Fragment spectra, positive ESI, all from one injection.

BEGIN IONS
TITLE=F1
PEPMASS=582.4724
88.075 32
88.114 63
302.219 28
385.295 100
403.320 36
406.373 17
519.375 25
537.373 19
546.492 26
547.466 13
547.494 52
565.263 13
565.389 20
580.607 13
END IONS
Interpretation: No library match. No formula scored well. Low-mass fragments fit 88.075 C4H10NO+. RT 230 s.

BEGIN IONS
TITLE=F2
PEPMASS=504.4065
88.113 5 C5H14N+
100.113 52 C6H14N+
114.093 5
123.091 3
149.024 5 C8H5O3+
151.143 2
391.299 4 C28H39O+
405.291 12
417.243 2
421.246 6
444.286 4
444.304 2
444.349 2 C28H46NO3+ (C3H8O lost)
504.406 100 C31H54NO4+ (precursor)
END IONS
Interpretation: Best ion formula, uncertain: C31H54NO4+. This scan alone may not settle the call. RT 257 s.

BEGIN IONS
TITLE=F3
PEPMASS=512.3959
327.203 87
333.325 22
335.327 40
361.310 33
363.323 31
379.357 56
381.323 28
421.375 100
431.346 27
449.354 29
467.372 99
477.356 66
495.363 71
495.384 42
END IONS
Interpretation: Composition C29H54NO6+; not identified further. This scan alone may not settle the call. RT 229 s.

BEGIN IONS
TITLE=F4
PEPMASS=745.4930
163.112 4 C11H15O+
219.174 100 C15H23O+
672.394 4
728.461 16 C44H62N3O6+ (NH3 lost)
745.488 93 C44H65N4O6+ (precursor)
END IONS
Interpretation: [M+NH4]+ of C44H61N3O6; best candidate, uncertain: CC(C)(C)c1cc(Cn2c(=O)n(Cc3cc(C(C)(C)C)c(O)c(C(C)(C)C)c3)c(=O)n(Cc3cc(C(C)(C)C)c(O)c(C(C)(C)C)c3)c2=O)ccc1O. RT 247 s.
Possible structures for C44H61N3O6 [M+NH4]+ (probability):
  CC(C)(C)c1cc(Cn2c(=O)n(Cc3cc(C(C)(C)C)c(O)c(C(C)(C)C)c3)c(=O)n(Cc3cc(C(C)(C)C)c(O)c(C(C)(C)C)c3)c2=O)ccc1O 67%
  other 33%

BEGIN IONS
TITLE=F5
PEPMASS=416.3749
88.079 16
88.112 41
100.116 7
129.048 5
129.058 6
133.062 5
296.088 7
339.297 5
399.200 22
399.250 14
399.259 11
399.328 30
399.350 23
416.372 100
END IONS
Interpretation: Composition C24H50NO4+; not identified further. This scan alone may not settle the call. RT 249 s.

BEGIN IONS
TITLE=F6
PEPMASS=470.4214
83.085 5 C6H11+
88.109 2
88.118 2
100.113 57 C6H14N+
245.236 2
351.259 12
351.284 7
383.326 5
393.321 1
410.277 2
410.299 13
435.424 4
453.347 2
470.419 100 C28H56NO4+ (precursor)
END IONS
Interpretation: Composition C28H56NO4+; not identified further. This scan alone may not settle the call. RT 249 s.

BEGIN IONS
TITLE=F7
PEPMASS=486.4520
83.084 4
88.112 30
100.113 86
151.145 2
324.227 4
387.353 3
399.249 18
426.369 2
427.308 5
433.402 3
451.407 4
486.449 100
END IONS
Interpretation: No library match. Ranked ion formulas (unconfirmed): C29H60NO4+ (score 0.47, explains 38%). Low-mass fragments fit 100.113 C6H14N+, 88.112 C5H14N+. RT 239 s.

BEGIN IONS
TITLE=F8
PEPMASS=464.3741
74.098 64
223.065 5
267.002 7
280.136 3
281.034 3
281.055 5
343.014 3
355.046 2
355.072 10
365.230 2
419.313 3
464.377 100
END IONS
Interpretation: Best ion formula, uncertain: C28H50NO4+. This scan alone may not settle the call. RT 242 s.

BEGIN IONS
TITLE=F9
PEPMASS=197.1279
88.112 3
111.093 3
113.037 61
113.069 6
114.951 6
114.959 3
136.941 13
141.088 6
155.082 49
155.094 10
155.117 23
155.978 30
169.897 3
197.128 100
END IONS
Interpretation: Composition C10H17N2O2+; not identified further. This scan alone may not settle the call. RT 236 s.

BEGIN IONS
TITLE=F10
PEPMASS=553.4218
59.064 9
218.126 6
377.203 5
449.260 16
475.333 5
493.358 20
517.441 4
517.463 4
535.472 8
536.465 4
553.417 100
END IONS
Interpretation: Best ion formula, uncertain: C31H57N2O6+. Another ion of the same compound would help confirm this. RT 229 s.

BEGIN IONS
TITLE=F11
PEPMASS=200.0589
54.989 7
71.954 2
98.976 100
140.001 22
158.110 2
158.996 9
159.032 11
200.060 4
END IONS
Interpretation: Probably not a sample metabolite as such: calcium adduct ion, CaC7H14NO3+. RT 234 s.

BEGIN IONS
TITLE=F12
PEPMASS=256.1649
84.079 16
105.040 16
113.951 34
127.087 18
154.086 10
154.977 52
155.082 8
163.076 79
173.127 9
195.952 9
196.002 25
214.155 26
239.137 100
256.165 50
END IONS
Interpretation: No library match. No formula scored well. Precursor loses C2H2O to 214.155. Low-mass fragments fit 155.082 C7H11N2O2+. RT 239 s.

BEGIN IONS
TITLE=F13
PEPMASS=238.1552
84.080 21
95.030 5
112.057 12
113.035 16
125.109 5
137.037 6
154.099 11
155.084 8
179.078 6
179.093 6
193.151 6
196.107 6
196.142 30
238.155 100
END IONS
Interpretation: Composition C12H20N3O2+; not identified further. Another ion of the same compound would help confirm this. RT 238 s.

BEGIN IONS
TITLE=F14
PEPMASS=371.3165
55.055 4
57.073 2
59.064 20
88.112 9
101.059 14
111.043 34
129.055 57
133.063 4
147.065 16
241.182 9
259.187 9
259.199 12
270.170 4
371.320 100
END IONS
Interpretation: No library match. No formula scored well. Low-mass fragments fit 129.055 C6H9O3+, 88.112 C5H14N+, 55.055 C4H7+. RT 249 s.

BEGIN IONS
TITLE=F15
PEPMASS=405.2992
57.074 10
71.087 18
85.104 10
113.134 7
127.150 9
149.024 48 C8H5O3+
241.019 7
261.149 16 C16H21O3+
275.164 8 C17H23O3+
293.178 5
305.195 3
322.219 5
387.326 4
405.302 100 C25H41O4+ (precursor)
END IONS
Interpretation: C25H41O4+; most likely C25H40O4 as [M+H]+. No structure assigned. This scan alone may not settle the call. RT 256 s.
Possible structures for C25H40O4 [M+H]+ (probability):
  CCCCCCCCOC(=O)c1ccccc1C(=O)OCCC(C)CC(C)(C)C 15%
  CC(C)CCCCCCOC(=O)c1ccccc1C(=O)OCCCCCC(C)C 10%
  2-(14-methylhexadecoxycarbonyl)benzoic acid, CCC(C)CCCCCCCCCCCCCOC(=O)c1ccccc1C(=O)O 3%
  2-O-(6-methylheptyl) 1-O-nonyl benzene-1,2-dicarboxylate, CCCCCCCCCOC(=O)c1ccccc1C(=O)OCCCCCC(C)C 3%
  other 69%

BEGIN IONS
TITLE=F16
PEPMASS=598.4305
405.373 100 C27H49O2+
429.376 5
447.382 4
470.381 4
471.381 2
501.389 3
527.368 3
545.388 15
545.492 8
563.402 2
563.501 5
581.401 9
581.516 6
598.432 38 C33H60NO8+ (precursor)
END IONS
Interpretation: C33H60NO8+; most likely C33H56O8 as [M+NH4]+. No structure assigned. This scan alone may not settle the call. RT 230 s.
Possible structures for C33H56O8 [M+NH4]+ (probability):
  CCCCCCCCCCCCCCCCCCCCCc1cc(O)cc(OC2OC(C(=O)O)C(O)C(O)C2O)c1 (in silico) 17%
  other 83%

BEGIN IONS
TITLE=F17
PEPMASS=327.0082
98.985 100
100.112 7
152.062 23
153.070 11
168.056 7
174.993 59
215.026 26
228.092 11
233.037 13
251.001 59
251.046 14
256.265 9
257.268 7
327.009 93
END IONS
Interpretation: C9H19Cl3O4P+; most likely C9H18Cl3O4P as [M+H]+. No structure assigned. RT 244 s.

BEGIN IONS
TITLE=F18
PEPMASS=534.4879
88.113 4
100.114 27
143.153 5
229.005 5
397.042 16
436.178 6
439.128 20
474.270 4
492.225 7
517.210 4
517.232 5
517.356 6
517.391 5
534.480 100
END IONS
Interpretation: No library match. No formula scored well. Low-mass fragments fit 88.113 C5H14N+. RT 235 s.

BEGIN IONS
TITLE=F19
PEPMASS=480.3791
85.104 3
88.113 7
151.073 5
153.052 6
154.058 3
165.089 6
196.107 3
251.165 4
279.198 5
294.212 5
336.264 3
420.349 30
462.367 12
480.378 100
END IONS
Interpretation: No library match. No formula scored well. Precursor loses H2O to 462.367. Low-mass fragments fit 88.113 C5H14N+. RT 246 s.

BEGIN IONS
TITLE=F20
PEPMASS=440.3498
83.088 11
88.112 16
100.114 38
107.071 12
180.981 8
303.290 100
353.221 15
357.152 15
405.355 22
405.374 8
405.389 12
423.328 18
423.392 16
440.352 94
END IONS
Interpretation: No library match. No formula scored well. Low-mass fragments fit 107.071 C4H11O3+, 88.112 C5H14N+. RT 242 s.

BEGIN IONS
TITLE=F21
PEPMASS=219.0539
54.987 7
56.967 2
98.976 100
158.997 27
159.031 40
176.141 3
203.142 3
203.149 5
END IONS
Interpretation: Likely metal adduct ion. RT 241 s.

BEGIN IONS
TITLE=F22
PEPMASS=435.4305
59.065 4
83.087 9
88.110 7
100.113 81 C6H14N+
127.089 7
165.026 3
229.011 6
294.181 6
334.189 7
352.196 21
375.279 9
417.373 21
418.154 7
435.430 100 C28H55N2O+ (precursor)
END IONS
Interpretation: Best ion formula, uncertain: C28H55N2O+. This scan alone may not settle the call. RT 229 s.

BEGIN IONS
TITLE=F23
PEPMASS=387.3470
59.063 3
71.089 3
81.071 5
85.065 13 C5H9O+
131.082 4
173.128 22
285.273 7
327.082 51
328.189 8
339.320 3
345.177 3
369.336 100 C23H45O3+ (H2O lost)
370.191 5
370.336 12
END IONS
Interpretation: Tentatively the lipid MG 20:0 (C23H46O4, [M+H]+). RT 239 s.

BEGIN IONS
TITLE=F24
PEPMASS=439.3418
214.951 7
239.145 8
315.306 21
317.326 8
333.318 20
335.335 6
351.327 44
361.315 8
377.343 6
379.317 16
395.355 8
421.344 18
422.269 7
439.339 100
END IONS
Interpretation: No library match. No formula scored well. RT 237 s.

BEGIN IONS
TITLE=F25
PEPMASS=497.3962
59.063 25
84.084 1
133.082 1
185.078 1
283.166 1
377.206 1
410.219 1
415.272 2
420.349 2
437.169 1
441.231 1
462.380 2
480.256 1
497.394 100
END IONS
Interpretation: Composition C28H53N2O5+; not identified further. Another ion of the same compound would help confirm this. RT 237 s.

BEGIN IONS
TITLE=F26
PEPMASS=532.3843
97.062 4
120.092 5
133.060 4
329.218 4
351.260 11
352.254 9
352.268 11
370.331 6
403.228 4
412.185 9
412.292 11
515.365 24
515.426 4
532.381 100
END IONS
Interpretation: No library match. No formula scored well. Precursor loses C6H10O5 to 370.331. RT 252 s.

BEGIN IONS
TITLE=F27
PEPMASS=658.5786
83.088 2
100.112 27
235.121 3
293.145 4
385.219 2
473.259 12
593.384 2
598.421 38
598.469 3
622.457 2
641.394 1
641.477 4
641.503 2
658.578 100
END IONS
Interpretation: Best ion formula, uncertain: C42H76NO4+. This scan alone may not settle the call. RT 240 s.

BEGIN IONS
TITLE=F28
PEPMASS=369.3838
85.065 5 C5H9O+
270.189 2
324.326 66 C21H42NO+ (C2H7N lost)
369.386 100 C23H49N2O+ (precursor)
END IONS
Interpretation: [M+H]+ of C23H48N2O; probably Stearamidopropyl dimethylamine, CCCCCCCCCCCCCCCCCC(=O)NCCCN(C)C or a near isomer. RT 236 s.
Possible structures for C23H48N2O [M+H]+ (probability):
  Stearamidopropyl dimethylamine, CCCCCCCCCCCCCCCCCC(=O)NCCCN(C)C 80%
  other 20%

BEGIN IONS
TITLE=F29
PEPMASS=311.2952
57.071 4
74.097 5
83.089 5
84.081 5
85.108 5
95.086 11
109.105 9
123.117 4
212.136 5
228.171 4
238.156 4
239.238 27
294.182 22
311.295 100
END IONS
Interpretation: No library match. No formula scored well. Low-mass fragments fit 123.117 C9H15+, 95.086 C7H11+, 84.081 C5H10N+, 74.097 C4H12N+, 57.071 C4H9+. RT 231 s.

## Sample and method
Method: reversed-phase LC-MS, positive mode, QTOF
Run type: pooled QC
Project: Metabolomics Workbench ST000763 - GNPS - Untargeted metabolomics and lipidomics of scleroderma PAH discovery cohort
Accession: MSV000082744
